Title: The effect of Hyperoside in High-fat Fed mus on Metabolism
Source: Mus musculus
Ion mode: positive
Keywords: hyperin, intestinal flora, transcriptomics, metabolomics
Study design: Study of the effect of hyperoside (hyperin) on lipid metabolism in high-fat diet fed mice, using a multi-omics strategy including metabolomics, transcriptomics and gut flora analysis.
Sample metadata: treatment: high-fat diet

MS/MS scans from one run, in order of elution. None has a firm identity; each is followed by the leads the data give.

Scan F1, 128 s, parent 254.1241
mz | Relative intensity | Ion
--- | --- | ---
72.0813 | 12 | C4H10N+
81.0703 | 4 | 
95.0859 | 4 | C7H11+
100.0760 | 9 | C5H10NO+
101.0600 | 21 | C5H9O2+
109.0762 | 4 | C6H9N2+
118.0863 | 96 | C5H12NO2+
137.0456 | 100 | C5H5N4O+
153.0655 | 11 | C7H9N2O2+
202.9749 | 11 | 
208.0825 | 3 | 
220.9851 | 4 | 
230.9693 | 4 | 
231.0303 | 5 | 
-> Ion formula probably C10H16N5O3+.
Candidates for C10H12N4O3 [M+NH4]+, with the chance of each: Didanosine, O=c1nc[nH]c2c1ncn2C1CCC(CO)O1 30%; none of these 70%

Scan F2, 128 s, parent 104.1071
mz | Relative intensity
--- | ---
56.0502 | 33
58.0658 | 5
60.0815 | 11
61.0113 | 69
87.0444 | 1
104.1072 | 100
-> The ion is C5H14NO+.

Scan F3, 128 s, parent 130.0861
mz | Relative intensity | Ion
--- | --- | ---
70.0657 | 30 | C4H8N+ loss of C2H4O2
71.0497 | 6 | C4H7O+ loss of C2H5NO
72.0814 | 11 | C4H10N+ loss of C2H2O2
74.0242 | 11 | C2H4NO2+ loss of C4H8
84.0448 | 54 | C4H6NO+ loss of C2H6O
84.0812 | 100 | C5H10N+ loss of CH2O2
85.0288 | 12 | C4H5O2+ loss of C2H7N
87.0044 | 47 | 
96.0096 | 13 | 
97.0079 | 62 | 
112.0758 | 6 | C6H10NO+ loss of H2O
114.0915 | 23 | 
120.0238 | 17 | 
130.0862 | 81 | C6H12NO2+ precursor
-> Likely formula C6H11NO2 ([M+H]+, ion C6H12NO2+).
Candidates for C6H11NO2 [M+H]+, with the chance of each: cycloleucine, NC1(C(=O)O)CCCC1 4%; Pipecolic acid, O=C(O)C1CCCCN1 4%; 2-iminohexanoic acid, CCCCC(=N)C(=O)O 4%; none of these 88%

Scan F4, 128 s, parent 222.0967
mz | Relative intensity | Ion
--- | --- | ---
57.0706 | 12 | C4H9+
60.0450 | 12 | C2H6NO+
84.0448 | 22 | C4H6NO+
96.0447 | 8 | C5H6NO+
98.0604 | 13 | C5H8NO+
111.0805 | 10 | C7H11O+
126.0549 | 100 | C6H8NO2+ loss of C2H8O4
138.0548 | 93 | C7H8NO2+ loss of CH8O4
144.0652 | 57 | C6H10NO3+ loss of C2H6O3
165.0909 | 8 | 
168.0653 | 28 | C8H10NO3+ loss of 3 H2O
186.0759 | 35 | C8H12NO4+ loss of 2 H2O
193.1579 | 10 | 
204.0861 | 27 | C8H14NO5+ loss of H2O
-> Likely N-acetylglucosamine, CC(=O)NC1C(O)OC(CO)C(O)C1O or a close isomer (C8H15NO6, [M+H]+). Class: Organooxygen compounds.

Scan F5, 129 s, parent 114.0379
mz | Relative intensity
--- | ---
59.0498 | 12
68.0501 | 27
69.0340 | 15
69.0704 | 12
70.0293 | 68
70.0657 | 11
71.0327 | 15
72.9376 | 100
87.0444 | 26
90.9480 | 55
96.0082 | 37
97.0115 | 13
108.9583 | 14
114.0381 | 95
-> Ion formula probably C4H5N2O2+. What was isolated is the M+1 isotope of that ion.

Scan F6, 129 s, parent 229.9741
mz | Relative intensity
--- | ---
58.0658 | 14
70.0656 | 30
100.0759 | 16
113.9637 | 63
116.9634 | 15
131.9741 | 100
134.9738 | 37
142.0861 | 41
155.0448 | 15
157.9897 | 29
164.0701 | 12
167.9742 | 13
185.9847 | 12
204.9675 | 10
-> Likely inorganic or metal-containing ion.

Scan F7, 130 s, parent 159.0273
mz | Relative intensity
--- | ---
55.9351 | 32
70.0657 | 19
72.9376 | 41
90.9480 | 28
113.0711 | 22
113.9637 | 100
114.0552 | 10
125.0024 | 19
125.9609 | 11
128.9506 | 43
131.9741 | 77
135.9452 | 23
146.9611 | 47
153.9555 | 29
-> No annotation.

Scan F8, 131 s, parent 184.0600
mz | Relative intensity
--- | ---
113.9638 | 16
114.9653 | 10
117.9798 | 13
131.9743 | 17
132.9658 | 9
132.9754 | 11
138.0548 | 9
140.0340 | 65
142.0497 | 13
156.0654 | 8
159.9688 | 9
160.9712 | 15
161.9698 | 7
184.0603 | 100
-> Likely formula C8H9NO4 ([M+H]+, ion C8H10NO4+).

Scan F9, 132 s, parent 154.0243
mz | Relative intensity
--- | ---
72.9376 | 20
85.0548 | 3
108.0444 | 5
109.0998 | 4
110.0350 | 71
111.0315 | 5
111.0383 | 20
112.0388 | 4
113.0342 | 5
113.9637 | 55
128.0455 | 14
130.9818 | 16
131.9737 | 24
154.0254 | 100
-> Ion formula probably C5H4N3O3+. The call may need more than this one scan.

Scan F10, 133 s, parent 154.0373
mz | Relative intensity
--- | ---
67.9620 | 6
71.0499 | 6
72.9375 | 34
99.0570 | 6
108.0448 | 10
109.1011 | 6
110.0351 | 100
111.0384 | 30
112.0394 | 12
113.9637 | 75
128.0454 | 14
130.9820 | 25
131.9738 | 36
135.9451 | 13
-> By mass alone: 110.0351 C4H4N3O+, 108.0448 C6H6NO+.

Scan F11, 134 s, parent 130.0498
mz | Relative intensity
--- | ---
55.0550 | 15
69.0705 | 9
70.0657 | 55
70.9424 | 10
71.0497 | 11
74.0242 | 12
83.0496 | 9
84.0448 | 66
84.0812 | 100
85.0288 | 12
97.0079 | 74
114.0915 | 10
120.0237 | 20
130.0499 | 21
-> The ion is C5H8NO3+.

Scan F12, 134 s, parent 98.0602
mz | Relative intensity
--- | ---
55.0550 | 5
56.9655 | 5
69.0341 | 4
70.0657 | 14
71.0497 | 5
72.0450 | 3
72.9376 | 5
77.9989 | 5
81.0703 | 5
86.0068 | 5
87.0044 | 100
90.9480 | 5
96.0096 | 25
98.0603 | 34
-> Precursor loses CO to 70.0657.

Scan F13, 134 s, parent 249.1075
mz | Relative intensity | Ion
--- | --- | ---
56.0502 | 6 | C3H6N+
74.0605 | 39 | C3H8NO+
81.0702 | 5 | C6H9+
84.0448 | 24 | C4H6NO+
95.0855 | 7 | C7H11+
102.0552 | 38 | C4H8NO2+ from *CCC(N)C(=O)O
120.0655 | 100 | C4H10NO3+ from *NC(C(=O)O)C(C)O
130.0496 | 25 | C5H8NO3+ from *C(=O)CCC(N)C(=O)O
161.9669 | 12 | 
185.0912 | 8 | C8H13N2O3+ loss of CH2O2 + H2O
186.0756 | 13 | C8H12NO4+ loss of CH5NO2
231.0972 | 13 | C9H15N2O5+ loss of H2O
232.0810 | 12 | C9H14NO6+ loss of NH3
249.1099 | 4 | C9H17N2O6+ precursor
-> Likely gamma-glutamylthreonine, CC(O)C(NC(=O)CCC(N)C(=O)O)C(=O)O (C9H16N2O6, [M+H]+). Class: Carboxylic acids and derivatives.
Candidates for C9H16N2O6 [M+H]+, with the chance of each: gamma-glutamylthreonine, CC(O)C(NC(=O)CCC(N)C(=O)O)C(=O)O 76%; none of these 24%

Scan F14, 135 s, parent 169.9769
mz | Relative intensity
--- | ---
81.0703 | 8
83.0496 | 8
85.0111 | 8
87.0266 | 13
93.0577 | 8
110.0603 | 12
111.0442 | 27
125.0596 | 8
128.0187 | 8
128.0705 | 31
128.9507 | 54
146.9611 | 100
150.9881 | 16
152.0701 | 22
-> Likely iron adduct ion: FeC4H6N2O2+.

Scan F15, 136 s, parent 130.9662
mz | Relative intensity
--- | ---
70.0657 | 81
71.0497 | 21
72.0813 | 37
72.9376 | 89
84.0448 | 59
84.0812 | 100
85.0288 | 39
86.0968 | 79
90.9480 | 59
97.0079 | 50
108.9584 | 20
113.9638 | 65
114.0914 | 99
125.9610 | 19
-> Unassigned.

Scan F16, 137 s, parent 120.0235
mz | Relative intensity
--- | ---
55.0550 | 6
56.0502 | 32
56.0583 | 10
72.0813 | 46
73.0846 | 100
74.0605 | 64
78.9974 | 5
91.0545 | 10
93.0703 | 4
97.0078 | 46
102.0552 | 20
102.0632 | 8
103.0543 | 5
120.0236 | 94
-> Unassigned.

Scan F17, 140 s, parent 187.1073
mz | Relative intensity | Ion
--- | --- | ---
55.9351 | 8 | 
70.0657 | 100 | C4H8N+
84.0448 | 14 | C4H6NO+
105.9347 | 6 | 
116.0706 | 7 | C5H10NO2+ loss of C3H5NO
123.9453 | 12 | 
126.0549 | 7 | C6H8NO2+ loss of C2H7NO
128.0706 | 6 | C6H10NO2+ loss of C2H5NO
128.9506 | 6 | 
134.9622 | 7 | 
146.9610 | 10 | 
163.9400 | 11 | 
181.9505 | 22 | 
187.1075 | 50 | C8H15N2O3+ precursor
-> Likely formula C8H14N2O3 ([M+H]+, ion C8H15N2O3+). Class: Carboxylic acids and derivatives.
Candidates for C8H14N2O3 [M+H]+, with the chance of each: Alanyl-proline, CC(N)C(=O)N1CCCC1C(=O)O 25%; none of these 75%

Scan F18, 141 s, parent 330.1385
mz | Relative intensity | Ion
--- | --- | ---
57.0342 | 22 | C3H5O+
61.0290 | 9 | C2H5O2+
69.0340 | 14 | C4H5O+
73.0289 | 100 | C3H5O2+
85.0288 | 61 | C4H5O2+
97.0287 | 57 | C5H5O2+
115.0391 | 91 | C5H7O3+
127.0389 | 36 | C6H7O3+
133.0494 | 44 | C5H9O4+
145.0493 | 61 | C6H9O4+
163.0598 | 32 | C6H11O5+
223.0596 | 6 | 
241.0697 | 6 | C11H13O6+ loss of H11NO4
259.0810 | 7 | C11H15O7+ loss of H9NO3
-> [M+NH4]+ of C11H20O10; a weak lead is Glcp-(1<->1)-Xylp, OCC1OC(OC2OCC(O)C(O)C2O)C(O)C(O)C1O or something close to it. Class: Organooxygen compounds.
Candidates for C11H20O10 [M+NH4]+, with the chance of each: Vicianose, OC1COC(OCC2OC(O)C(O)C(O)C2O)C(O)C1O 14%; Glcp-(1<->1)-Xylp, OCC1OC(OC2OCC(O)C(O)C2O)C(O)C(O)C1O 7%; Galactose-beta-1,4-xylose, OCC1OC(OC2COC(O)C(O)C2O)C(O)C(O)C1O 7%; sambubiose, OCC1OC(O)C(OC2OCC(O)C(O)C2O)C(O)C1O 4%; beta-Gal-(1->3)-Ara, OCC1OC(OC2C(O)COC(O)C2O)C(O)C(O)C1O 4%; none of these 64%

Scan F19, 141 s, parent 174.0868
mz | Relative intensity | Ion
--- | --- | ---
60.0451 | 7 | C2H6NO+
70.0657 | 6 | C4H8N+
84.0448 | 8 | C4H6NO+ loss of C2H6N2O2
85.0287 | 4 | C4H5O2+ loss of C2H7N3O
96.0447 | 7 | C5H6NO+ loss of CH6N2O2
97.0287 | 6 | C5H5O2+ loss of CH7N3O
114.0551 | 100 | C5H8NO2+ loss of CH4N2O
115.0390 | 7 | C5H7O3+ loss of CH5N3
126.0549 | 3 | 
128.0706 | 21 | 
132.0653 | 4 | 
151.0179 | 3 | 
156.0652 | 10 | 
174.0877 | 6 | C6H12N3O3+ precursor
-> Likely formula C6H11N3O3 ([M+H]+, ion C6H12N3O3+).
Candidates for C6H11N3O3 [M+H]+, with the chance of each: 2-oxoarginine, N=C(N)NCCCC(=O)C(=O)O 34%; none of these 66%

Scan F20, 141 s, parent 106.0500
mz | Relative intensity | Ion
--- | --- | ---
56.0502 | 3 | 
60.0451 | 100 | C2H6NO+ loss of CH2O2
63.0071 | 8 | CH3O3+ loss of C2H5N
70.0657 | 2 | 
79.0547 | 11 | 
88.0397 | 20 | C3H6NO2+ loss of H2O
88.0760 | 2 | 
89.0424 | 4 | 
97.0078 | 8 | 
106.0500 | 7 | C3H8NO3+ precursor
-> [M+H]+ of C3H7NO3; best candidate, uncertain: SERINE, NC(CO)C(=O)O. Class: Carboxylic acids and derivatives.
Candidates for C3H7NO3 [M+H]+, with the chance of each: SERINE, NC(CO)C(=O)O 50%; [(1S)-1-carboxyethyl]-oxidoazanium, CC([NH2+][O-])C(=O)O 5%; none of these 45%

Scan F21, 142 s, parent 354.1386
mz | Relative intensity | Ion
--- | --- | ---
73.0290 | 10 | C3H5O2+
84.0448 | 18 | C4H6NO+
91.0575 | 11 | 
115.0391 | 6 | C5H7O3+
118.0864 | 21 | C5H12NO2+
126.0548 | 100 | C6H8NO2+
138.0549 | 81 | C7H8NO2+
144.0650 | 10 | C6H10NO3+
168.0657 | 38 | C8H10NO3+
186.0762 | 42 | C8H12NO4+
204.0867 | 70 | C8H14NO5+
285.0089 | 7 | 
318.1150 | 7 | 
336.1276 | 11 | 
-> [M+H]+ of C13H23NO10; a weak lead is CC(=O)NC1C(O)OC(CO)C(OC2OC(CO)C(O)C2O)C1O or something close to it. Class: Organooxygen compounds.
Candidates for C13H23NO10 [M+H]+, with the chance of each: CC(=O)NC1C(O)OC(COC2OCC(O)C(O)C2O)C(O)C1O (in silico) 8%; CC(=O)NC1C(O)OC(CO)C(OC2OC(CO)C(O)C2O)C1O 7%; none of these 85%

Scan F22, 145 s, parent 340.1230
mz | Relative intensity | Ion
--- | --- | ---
71.0133 | 22 | C3H3O2+
72.0812 | 18 | 
83.0495 | 22 | C5H7O+
85.0287 | 42 | C4H5O2+
111.0440 | 18 | C6H7O2+
116.0705 | 12 | 
117.0183 | 21 | C4H5O4+
118.0861 | 22 | 
126.0545 | 12 | 
129.0543 | 11 | C6H9O3+
157.0495 | 48 | C7H9O4+
171.0647 | 100 | C8H11O4+
175.0598 | 7 | C7H11O5+
186.0756 | 11 | C8H12NO4+
-> Ion formula probably C12H22NO10+.

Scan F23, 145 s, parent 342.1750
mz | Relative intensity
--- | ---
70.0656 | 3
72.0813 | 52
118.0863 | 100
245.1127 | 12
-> Ion formula probably C13H28NO9+. The call may need more than this one scan.

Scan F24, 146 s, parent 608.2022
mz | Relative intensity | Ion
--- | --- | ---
73.0289 | 15 | C3H5O2+
85.0288 | 43 | C4H5O2+
97.0287 | 100 | C5H5O2+
115.0390 | 55 | C5H7O3+
133.0493 | 15 | C5H9O4+
141.0180 | 27 | C6H5O4+
157.0493 | 16 | C7H9O4+
159.0282 | 11 | C6H7O5+
168.0419 | 10 | 
211.0597 | 24 | C10H11O5+
217.0703 | 19 | C9H13O6+
219.0497 | 22 | C8H11O7+
255.0492 | 11 | C11H11O7+
273.0602 | 10 | C11H13O8+
-> Likely formula C21H34O19 ([M+NH4]+, ion C21H38NO19+). Class: Organooxygen compounds.
Candidates for C21H34O19 [M+NH4]+, with the chance of each: O=C(O)C1OC(OC2C(OC3COC(OC4COC(O)C(O)C4O)C(O)C3O)OCC(O)C2O)C(O)C(O)C1O 7%; O=C(O)C1OC(OC2C(OC3COC(O)C(O)C3O)OCC(OC3OCC(O)C(O)C3O)C2O)C(O)C(O)C1O 4%; none of these 89%

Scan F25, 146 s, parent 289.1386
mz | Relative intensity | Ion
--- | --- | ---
70.0657 | 29 | C4H8N+
72.0813 | 100 | C4H10N+
84.0812 | 56 | C5H10N+
111.0442 | 76 | C6H7O2+
118.0864 | 26 | C5H12NO2+
128.0710 | 18 | C6H10NO2+
129.1023 | 34 | C6H13N2O+
130.0861 | 20 | C6H12NO2+
133.0607 | 49 | C4H9N2O3+
243.0984 | 21 | 
245.1488 | 26 | C11H21N2O4+ loss of CO2
261.0889 | 40 | 
271.1316 | 27 | 
289.1408 | 90 | C12H21N2O6+ precursor
-> Likely formula C12H20N2O6 ([M+H]+, ion C12H21N2O6+).

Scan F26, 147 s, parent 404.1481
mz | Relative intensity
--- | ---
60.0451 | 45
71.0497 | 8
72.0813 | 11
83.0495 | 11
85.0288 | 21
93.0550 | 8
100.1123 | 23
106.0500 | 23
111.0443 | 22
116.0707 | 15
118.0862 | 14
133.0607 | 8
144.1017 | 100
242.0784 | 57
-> By mass alone: 144.1017 C7H14NO2+, 118.0862 C5H12NO2+, 116.0707 C5H10NO2+, 111.0443 C6H7O2+, 106.0500 C3H8NO3+, 100.1123 C6H14N+, 93.0550 C3H9O3+, 85.0288 C4H5O2+, 83.0495 C5H7O+.

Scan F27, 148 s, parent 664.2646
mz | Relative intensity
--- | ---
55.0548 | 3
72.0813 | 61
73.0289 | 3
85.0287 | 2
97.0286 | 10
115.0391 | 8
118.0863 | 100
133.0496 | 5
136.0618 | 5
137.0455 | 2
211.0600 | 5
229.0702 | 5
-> By mass alone: 136.0618 C5H6N5+, 118.0863 C5H12NO2+, 115.0391 C5H7O3+, 97.0286 C5H5O2+.

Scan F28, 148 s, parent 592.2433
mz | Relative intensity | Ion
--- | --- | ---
57.0340 | 3 | 
72.0813 | 63 | 
73.0289 | 13 | C3H5O2+
85.0288 | 32 | C4H5O2+
91.0391 | 4 | 
97.0286 | 21 | C5H5O2+
115.0389 | 24 | C5H7O3+
118.0863 | 100 | 
127.0387 | 23 | C6H7O3+
133.0494 | 15 | C5H9O4+
145.0493 | 55 | C6H9O4+
163.0597 | 34 | C6H11O5+
241.0705 | 3 | 
-> Ion formula probably C22H42NO17+.

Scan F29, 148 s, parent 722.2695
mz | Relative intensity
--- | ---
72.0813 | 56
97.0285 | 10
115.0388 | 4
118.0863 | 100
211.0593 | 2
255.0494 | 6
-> By mass alone: 118.0863 C5H12NO2+, 97.0285 C5H5O2+.
